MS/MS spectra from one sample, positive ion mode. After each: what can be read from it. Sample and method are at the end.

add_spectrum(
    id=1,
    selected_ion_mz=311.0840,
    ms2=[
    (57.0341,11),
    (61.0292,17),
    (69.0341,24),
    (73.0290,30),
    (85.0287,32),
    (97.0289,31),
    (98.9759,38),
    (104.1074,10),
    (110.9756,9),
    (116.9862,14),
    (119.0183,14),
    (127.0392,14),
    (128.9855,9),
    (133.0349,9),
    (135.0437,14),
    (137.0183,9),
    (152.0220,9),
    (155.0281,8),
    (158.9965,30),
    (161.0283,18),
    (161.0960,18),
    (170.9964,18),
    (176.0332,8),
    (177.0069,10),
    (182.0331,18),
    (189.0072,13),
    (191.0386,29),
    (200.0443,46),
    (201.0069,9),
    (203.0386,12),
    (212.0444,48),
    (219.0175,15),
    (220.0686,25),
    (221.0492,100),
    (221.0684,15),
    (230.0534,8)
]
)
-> Reads as calcium adduct ion (CaC10H23O6S+). RT = 0.3 min

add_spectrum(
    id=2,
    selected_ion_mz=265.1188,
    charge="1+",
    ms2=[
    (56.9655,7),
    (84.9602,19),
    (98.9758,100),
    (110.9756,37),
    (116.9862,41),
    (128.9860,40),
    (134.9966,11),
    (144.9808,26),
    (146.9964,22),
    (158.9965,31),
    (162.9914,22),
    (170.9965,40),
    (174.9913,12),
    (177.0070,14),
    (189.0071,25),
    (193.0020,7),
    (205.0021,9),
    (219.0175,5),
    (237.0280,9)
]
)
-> Reads as calcium adduct ion (CaC7H21N4O4+). RT = 0.3 min

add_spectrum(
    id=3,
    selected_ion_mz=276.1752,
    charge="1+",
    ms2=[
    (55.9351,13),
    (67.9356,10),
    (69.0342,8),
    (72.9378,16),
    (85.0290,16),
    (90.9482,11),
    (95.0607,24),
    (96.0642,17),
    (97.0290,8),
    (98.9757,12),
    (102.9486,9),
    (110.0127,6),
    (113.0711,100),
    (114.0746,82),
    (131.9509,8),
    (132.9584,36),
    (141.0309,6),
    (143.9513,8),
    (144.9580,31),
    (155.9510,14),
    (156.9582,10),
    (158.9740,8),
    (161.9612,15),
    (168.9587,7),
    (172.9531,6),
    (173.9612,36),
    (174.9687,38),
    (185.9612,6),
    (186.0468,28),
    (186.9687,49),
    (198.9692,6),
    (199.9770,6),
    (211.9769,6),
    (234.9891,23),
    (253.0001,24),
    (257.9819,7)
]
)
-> Tentative composition C20H22N+. The call may need more than this one scan. Some main peaks are unassigned, so the spectrum may be mixed. RT = 0.3 min

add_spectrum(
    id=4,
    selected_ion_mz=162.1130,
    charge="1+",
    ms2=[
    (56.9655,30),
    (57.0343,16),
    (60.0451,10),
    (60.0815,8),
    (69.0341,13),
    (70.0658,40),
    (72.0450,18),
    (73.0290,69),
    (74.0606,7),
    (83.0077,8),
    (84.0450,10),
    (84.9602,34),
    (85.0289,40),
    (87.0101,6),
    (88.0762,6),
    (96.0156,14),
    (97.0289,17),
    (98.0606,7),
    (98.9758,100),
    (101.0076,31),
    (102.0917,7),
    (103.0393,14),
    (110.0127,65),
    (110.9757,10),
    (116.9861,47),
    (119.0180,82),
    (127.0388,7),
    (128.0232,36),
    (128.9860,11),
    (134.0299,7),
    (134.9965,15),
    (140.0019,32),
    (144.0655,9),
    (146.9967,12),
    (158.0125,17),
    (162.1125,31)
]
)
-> Ion formula C7H16NO3+; adduct and structure open. Some main peaks are unassigned, so the spectrum may be mixed. RT = 0.3 min

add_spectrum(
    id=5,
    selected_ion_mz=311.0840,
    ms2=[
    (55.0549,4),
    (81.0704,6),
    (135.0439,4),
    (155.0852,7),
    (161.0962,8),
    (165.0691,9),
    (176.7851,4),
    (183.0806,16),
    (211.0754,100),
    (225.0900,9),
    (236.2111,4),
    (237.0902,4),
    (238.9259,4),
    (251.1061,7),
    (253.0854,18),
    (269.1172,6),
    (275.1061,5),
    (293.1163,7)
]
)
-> Reads as calcium adduct ion (CaC16H17NO3+). RT = 0.7 min

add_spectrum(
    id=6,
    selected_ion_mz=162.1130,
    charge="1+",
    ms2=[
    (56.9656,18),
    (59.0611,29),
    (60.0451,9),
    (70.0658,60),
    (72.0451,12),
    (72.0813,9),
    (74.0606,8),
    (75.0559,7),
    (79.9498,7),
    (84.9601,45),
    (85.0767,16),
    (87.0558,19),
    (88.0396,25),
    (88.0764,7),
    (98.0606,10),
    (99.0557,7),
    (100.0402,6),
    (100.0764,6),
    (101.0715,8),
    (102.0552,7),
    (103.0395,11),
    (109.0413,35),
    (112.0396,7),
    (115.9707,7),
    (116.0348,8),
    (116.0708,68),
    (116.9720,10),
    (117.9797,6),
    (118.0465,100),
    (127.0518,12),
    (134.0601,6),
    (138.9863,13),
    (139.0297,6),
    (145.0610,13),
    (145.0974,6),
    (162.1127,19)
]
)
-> Ion formula C7H16NO3+; adduct and structure open. Some main peaks are unassigned, so the spectrum may be mixed. RT = 0.8 min

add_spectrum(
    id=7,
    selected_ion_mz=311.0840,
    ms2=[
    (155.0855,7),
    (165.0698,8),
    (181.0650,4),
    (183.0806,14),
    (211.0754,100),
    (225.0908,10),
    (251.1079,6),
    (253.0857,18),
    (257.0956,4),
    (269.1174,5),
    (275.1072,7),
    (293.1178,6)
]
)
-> Reads as calcium adduct ion (CaC16H17NO3+). RT = 2.3 min

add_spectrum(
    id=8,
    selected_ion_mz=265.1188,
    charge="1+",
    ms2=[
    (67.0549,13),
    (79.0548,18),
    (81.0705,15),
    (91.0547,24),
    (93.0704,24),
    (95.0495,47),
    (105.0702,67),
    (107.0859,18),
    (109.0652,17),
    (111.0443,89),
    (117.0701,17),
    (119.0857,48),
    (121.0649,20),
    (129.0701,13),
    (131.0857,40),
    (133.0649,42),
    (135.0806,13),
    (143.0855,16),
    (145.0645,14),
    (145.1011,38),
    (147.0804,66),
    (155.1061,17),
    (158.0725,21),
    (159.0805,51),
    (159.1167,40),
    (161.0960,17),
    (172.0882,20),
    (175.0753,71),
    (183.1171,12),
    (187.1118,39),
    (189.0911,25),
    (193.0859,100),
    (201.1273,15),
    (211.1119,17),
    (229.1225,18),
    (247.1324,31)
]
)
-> Ion formula C13H17N2O4+; adduct and structure open. This scan alone may not settle the call. RT = 2.8 min.
Annotated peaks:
193.0859 = C11H13O3+
189.0911 = C12H13O2+
175.0753 = C11H11O2+
172.0882 = C12H12O+•
161.0960 = C11H13O+
159.1167 = C12H15+
159.0805 = C11H11O+
158.0725 = C11H10O+•
155.1061 = C9H15O2+
147.0804 = C10H11O+
145.1011 = C11H13+
145.0645 = C10H9O+
143.0855 = C11H11+
135.0806 = C9H11O+
133.0649 = C9H9O+
131.0857 = C10H11+
129.0701 = C10H9+
121.0649 = C8H9O+
119.0857 = C9H11+
117.0701 = C9H9+
111.0443 = C6H7O2+
109.0652 = C7H9O+
107.0859 = C8H11+
105.0702 = C8H9+
95.0495 = C6H7O+
93.0704 = C7H9+
91.0547 = C7H7+
81.0705 = C6H9+
79.0548 = C6H7+
67.0549 = C5H7+

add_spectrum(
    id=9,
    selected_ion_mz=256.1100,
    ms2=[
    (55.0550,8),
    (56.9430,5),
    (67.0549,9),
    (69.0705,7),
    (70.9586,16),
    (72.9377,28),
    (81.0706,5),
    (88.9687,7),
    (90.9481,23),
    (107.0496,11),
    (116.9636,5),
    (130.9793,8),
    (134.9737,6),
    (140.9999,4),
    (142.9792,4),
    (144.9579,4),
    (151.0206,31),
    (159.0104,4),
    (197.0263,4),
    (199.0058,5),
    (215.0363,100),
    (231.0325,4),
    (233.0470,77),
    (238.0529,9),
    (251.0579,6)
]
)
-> Reads as iron adduct ion (FeC10H25O2Na+). RT = 2.9 min

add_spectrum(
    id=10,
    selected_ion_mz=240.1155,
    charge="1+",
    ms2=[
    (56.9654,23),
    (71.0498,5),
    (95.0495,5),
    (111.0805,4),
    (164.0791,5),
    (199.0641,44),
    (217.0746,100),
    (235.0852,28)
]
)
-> Reads as metal adduct ion. RT = 2.9 min

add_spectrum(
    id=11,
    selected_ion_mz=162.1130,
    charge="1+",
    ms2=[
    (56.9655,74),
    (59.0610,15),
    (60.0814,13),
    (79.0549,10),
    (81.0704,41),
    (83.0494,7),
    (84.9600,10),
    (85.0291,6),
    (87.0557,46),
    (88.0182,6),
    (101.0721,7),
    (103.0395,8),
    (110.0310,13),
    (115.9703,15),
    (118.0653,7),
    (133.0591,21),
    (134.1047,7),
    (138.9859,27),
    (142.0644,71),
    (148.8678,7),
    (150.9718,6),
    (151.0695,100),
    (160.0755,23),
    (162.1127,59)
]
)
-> Tentative composition C7H16NO3+. Some main peaks are unassigned, so the spectrum may be mixed. RT = 3.2 min

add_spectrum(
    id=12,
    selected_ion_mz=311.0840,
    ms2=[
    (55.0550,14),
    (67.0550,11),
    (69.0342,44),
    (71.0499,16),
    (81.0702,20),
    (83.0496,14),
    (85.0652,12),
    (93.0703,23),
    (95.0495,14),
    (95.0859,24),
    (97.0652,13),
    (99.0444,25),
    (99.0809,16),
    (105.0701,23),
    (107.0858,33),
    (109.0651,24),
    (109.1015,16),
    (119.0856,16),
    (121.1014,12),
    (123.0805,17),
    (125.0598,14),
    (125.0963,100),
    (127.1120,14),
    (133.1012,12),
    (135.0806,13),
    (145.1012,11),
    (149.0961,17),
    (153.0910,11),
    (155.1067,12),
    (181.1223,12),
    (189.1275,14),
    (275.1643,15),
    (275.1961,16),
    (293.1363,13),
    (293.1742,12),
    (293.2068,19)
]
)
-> Small ions: 145.1012 C11H13+, 125.0598 C7H9O2+, 119.0856 C9H11+, 109.1015 C8H13+, 109.0651 C7H9O+, 107.0858 C8H11+, 105.0701 C8H9+, 99.0809 C6H11O+, 99.0444 C5H7O2+, 97.0652 C6H9O+, 95.0859 C7H11+, 95.0495 C6H7O+, 93.0703 C7H9+, 85.0652 C5H9O+, 83.0496 C5H7O+, 81.0702 C6H9+. RT = 3.2 min

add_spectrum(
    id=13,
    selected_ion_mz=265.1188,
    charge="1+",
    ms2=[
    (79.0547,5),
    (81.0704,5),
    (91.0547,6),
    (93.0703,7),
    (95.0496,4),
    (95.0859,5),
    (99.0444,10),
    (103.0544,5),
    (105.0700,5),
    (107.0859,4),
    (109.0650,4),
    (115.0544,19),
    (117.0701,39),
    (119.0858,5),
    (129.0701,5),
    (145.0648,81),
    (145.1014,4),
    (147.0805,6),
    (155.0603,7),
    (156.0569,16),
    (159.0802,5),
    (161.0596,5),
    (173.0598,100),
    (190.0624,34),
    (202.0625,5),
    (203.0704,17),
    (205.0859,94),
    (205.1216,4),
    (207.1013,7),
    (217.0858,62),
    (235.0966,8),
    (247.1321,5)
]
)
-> Likely formula C13H16N2O4 ([M+H]+, ion C13H17N2O4+). RT = 3.4 min.
Annotated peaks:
207.1013 = C12H15O3+
205.0859 = C12H13O3+
203.0704 = C12H11O3+
190.0624 = C11H10O3+•
173.0598 = C11H9O2+
161.0596 = C10H9O2+
159.0802 = C11H11O+
156.0569 = C11H8O+•
155.0603 = C10H7N2+
147.0805 = C10H11O+
145.1014 = C11H13+
145.0648 = C10H9O+
129.0701 = C10H9+
119.0858 = C9H11+
117.0701 = C9H9+
115.0544 = C9H7+
109.0650 = C7H9O+
107.0859 = C8H11+
105.0700 = C8H9+
103.0544 = C8H7+
99.0444 = C5H7O2+
95.0859 = C7H11+
95.0496 = C6H7O+
93.0703 = C7H9+
91.0547 = C7H7+
81.0704 = C6H9+
79.0547 = C6H7+

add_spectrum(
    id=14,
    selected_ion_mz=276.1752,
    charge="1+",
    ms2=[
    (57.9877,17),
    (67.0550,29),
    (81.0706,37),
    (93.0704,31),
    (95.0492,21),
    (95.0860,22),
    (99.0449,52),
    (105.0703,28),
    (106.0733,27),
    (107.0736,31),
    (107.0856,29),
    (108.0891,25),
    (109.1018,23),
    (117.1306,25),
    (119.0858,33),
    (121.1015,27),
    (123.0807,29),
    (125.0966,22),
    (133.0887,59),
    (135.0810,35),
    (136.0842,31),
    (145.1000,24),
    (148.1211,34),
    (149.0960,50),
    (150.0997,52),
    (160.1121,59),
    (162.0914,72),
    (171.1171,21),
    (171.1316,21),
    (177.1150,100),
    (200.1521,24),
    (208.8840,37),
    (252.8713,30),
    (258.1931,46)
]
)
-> Ion formula C20H22N+; adduct and structure open. This scan alone may not settle the call. RT = 3.8 min

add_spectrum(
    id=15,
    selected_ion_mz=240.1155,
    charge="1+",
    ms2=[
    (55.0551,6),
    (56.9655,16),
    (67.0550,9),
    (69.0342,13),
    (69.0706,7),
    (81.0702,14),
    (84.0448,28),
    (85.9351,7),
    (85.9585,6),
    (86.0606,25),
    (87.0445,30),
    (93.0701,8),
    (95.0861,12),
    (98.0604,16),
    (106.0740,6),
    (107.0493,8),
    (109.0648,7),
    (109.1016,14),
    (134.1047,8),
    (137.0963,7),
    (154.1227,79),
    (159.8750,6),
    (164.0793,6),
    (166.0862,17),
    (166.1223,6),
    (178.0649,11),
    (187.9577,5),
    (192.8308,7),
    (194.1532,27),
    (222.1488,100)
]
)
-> Small ions: 166.1223 C10H16NO+, 154.1227 C9H16NO+, 137.0963 C9H13O+, 109.1016 C8H13+, 109.0648 C7H9O+, 107.0493 C7H7O+, 98.0604 C5H8NO+, 95.0861 C7H11+, 93.0701 C7H9+, 84.0448 C4H6NO+, 81.0702 C6H9+. Commonly read as 84.0448 (glutamate or glutamine fragment), though other structures fit. RT = 3.8 min

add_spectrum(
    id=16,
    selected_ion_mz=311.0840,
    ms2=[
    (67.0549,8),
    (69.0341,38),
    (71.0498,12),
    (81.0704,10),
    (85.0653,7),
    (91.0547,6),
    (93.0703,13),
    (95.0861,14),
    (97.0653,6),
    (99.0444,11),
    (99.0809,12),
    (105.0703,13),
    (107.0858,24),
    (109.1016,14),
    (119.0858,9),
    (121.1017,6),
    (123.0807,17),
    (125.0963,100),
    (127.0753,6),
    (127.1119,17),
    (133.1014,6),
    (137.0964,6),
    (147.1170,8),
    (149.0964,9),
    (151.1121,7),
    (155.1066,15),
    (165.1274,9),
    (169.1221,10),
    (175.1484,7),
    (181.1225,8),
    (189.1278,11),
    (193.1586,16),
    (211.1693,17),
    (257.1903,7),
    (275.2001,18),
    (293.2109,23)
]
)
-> Small ions: 127.0753 C7H11O2+, 119.0858 C9H11+, 109.1016 C8H13+, 107.0858 C8H11+, 105.0703 C8H9+, 99.0809 C6H11O+, 99.0444 C5H7O2+, 97.0653 C6H9O+, 93.0703 C7H9+, 91.0547 C7H7+, 85.0653 C5H9O+, 81.0704 C6H9+. RT = 4.3 min

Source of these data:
Acquired on: Q Exactive Plus
Run details: method: positive mode, Q Exactive Plus; run type: blank
Study: 06242021-swab-project- -run-by
